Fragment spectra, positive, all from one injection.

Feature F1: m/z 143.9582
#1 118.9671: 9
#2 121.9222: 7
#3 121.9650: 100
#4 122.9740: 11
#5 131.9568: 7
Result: Likely inorganic or metal-containing ion. This scan alone may not settle the call. Eluted at 10.3 min.

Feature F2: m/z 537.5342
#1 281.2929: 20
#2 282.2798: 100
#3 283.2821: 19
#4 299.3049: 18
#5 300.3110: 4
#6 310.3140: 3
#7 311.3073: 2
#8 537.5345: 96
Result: Tentatively N-[2-(hexadecanoylamino)ethyl]hexadecanamide, CCCCCCCCCCCCCCCC(=O)NCCNC(=O)CCCCCCCCCCCCCCC or a related isomer (C34H68N2O2, [M+H]+). Class: Fatty Acyls. Eluted at 10.4 min.
Possible structures for C34H68N2O2 [M+H]+ (probability): N-[2-(hexadecanoylamino)ethyl]hexadecanamide, CCCCCCCCCCCCCCCC(=O)NCCNC(=O)CCCCCCCCCCCCCCC (68%); other (32%)
Assigned peaks: 281.2929 C18H37N2+; 282.2798 C18H36NO+; 299.3049 C18H39N2O+; 537.5345 C34H69N2O2+ (precursor)

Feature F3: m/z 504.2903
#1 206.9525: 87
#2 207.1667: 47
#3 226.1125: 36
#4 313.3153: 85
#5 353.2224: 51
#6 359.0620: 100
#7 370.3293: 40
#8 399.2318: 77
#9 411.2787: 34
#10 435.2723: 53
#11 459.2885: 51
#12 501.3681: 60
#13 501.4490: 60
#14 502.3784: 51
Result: Ion formula probably C26H43NNaO7+. This scan alone may not settle the call. Eluted at 10.2 min.

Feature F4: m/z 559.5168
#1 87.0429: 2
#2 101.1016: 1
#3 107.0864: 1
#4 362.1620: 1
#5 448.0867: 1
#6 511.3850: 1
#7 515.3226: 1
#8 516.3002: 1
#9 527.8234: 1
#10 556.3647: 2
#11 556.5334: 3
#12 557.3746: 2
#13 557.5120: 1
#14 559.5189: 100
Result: Ion formula probably C34H68N2NaO2+. Another ion of the same compound would help confirm this. Eluted at 10.4 min.

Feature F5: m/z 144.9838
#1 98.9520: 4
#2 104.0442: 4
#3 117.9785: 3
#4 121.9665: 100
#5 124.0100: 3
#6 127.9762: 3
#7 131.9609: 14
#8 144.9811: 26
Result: Ion formula probably C5H2N2NaS+. This scan alone may not settle the call. Some main peaks are unassigned, so the spectrum may be mixed. Eluted at 10.3 min.

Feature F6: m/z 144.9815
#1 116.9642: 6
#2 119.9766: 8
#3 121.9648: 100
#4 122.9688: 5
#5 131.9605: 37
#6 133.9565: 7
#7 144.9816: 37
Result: Likely inorganic or metal-containing ion. Eluted at 10.3 min.

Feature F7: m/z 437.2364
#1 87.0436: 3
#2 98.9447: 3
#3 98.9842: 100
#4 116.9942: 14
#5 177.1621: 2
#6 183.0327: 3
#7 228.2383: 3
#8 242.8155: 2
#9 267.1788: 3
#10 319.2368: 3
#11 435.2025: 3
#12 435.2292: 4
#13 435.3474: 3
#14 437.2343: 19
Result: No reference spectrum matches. Candidate ion formulas, none certain: C18H38NaO10+, score 0.17. Eluted at 10.2 min.

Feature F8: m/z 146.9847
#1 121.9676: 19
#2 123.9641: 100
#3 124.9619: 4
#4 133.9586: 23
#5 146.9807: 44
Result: Likely inorganic or metal-containing ion. Eluted at 10.4 min.

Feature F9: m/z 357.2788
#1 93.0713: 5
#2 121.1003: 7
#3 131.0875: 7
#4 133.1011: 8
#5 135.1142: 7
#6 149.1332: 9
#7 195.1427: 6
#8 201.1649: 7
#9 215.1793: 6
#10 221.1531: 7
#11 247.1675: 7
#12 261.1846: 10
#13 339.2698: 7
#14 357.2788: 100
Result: Ion formula C24H37O2+; adduct and structure open. This scan alone may not settle the call. Eluted at 10.2 min.

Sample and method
Organism: Homo sapiens
Mass spectrometer: maXis
Study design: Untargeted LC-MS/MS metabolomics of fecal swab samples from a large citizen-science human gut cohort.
Material: feces
Extract: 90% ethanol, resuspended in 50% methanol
Title: AmericanGut3K dataset
Accession: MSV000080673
